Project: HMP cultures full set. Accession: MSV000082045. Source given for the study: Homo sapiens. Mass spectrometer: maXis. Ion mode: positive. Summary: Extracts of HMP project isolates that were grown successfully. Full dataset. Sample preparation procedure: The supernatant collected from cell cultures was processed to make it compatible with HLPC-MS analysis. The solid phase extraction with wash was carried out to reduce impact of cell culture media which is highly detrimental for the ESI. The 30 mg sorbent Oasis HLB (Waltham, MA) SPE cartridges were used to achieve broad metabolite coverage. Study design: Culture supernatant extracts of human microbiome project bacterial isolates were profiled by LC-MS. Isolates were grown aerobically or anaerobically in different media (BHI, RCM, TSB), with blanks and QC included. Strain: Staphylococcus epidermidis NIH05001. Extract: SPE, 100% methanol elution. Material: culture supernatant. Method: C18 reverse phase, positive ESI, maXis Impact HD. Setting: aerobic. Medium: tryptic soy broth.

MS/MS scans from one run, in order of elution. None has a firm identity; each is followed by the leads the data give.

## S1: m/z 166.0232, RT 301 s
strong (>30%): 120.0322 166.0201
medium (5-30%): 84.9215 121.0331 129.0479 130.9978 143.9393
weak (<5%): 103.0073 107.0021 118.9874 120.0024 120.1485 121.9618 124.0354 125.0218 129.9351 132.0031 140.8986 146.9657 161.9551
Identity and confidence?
Ion formula probably C6H4N3O3+. A better scan would help confirm this.

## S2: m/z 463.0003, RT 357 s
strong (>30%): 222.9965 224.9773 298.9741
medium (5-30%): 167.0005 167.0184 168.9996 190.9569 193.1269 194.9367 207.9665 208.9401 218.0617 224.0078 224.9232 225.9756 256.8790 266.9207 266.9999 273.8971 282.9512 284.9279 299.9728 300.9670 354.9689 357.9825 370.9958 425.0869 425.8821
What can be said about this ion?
Likely inorganic or metal-containing ion. A better scan would help confirm this. Confidence 0.72.

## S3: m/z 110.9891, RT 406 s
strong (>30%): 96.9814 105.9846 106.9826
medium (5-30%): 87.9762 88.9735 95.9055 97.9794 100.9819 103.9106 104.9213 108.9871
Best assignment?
Likely inorganic or metal-containing ion. Confidence 0.80.

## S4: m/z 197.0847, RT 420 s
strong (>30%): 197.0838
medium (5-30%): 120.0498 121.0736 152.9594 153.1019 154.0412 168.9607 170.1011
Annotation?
Ion formula probably C10H14ClN2+.

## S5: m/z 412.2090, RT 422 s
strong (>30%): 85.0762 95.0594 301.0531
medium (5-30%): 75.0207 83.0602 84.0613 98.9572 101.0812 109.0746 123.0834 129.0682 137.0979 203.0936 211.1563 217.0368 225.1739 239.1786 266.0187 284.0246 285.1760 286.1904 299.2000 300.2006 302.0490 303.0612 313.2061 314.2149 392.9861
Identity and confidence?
Low-mass fragments fit 101.0812 C3H9N4+, 85.0762 C4H9N2+, 83.0602 C4H7N2+.

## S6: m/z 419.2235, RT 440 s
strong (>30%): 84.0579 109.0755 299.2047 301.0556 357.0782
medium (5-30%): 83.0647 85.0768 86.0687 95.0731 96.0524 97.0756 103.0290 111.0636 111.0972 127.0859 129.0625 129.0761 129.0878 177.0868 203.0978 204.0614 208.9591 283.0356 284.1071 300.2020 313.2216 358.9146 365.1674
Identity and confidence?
Low-mass fragments fit 109.0755 C6H9N2+, 97.0756 C5H9N2+, 85.0768 C4H9N2+.

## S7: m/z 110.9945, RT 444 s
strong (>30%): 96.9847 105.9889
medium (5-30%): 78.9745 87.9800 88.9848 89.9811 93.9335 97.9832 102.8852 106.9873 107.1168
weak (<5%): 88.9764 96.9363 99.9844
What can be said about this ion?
Likely inorganic or metal-containing ion. Confidence 0.80.

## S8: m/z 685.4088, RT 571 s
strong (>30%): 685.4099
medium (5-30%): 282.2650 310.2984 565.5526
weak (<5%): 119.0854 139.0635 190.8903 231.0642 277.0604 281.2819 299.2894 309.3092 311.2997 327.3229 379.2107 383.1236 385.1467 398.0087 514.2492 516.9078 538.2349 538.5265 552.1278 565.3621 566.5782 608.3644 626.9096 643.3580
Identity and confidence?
Neutral losses: C3H6 to 643.3580. Low-mass fragments fit 119.0854 C9H11+.
